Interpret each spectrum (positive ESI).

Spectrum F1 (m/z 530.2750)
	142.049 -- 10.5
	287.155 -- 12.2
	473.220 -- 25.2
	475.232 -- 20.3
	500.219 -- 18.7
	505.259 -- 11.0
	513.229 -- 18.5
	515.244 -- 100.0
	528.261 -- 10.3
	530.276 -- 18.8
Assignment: Fragments with one fitting formula: 142.049 C6H8NO3+. No confident formula. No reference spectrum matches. RT 15.3 min.

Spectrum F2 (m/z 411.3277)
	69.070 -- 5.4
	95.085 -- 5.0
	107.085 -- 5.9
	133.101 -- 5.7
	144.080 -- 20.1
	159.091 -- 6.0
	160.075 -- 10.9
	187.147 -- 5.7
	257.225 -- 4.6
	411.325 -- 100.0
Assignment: Fragments with one fitting formula: 159.091 C10H11N2+, 144.080 C10H10N+, 107.085 C8H11+. Commonly read as 159.091 (tryptophan immonium), though other structures fit. No confident formula. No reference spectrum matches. RT 15.3 min.

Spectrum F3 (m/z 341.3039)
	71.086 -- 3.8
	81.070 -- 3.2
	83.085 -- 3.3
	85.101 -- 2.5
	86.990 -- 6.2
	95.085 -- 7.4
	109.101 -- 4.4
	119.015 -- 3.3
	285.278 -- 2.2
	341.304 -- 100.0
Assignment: Tentatively the lipid MG 18:0 (C21H42O4, [M+H-H2O]+). (p = 0.60). RT 15.3 min.

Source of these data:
Organism: Callyspongia (sponge)
Setting: Solomon Islands
Method: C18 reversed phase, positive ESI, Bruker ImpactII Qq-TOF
Extract: dichloromethane-methanol (1:1)
Material: frozen sponge tissue
Project: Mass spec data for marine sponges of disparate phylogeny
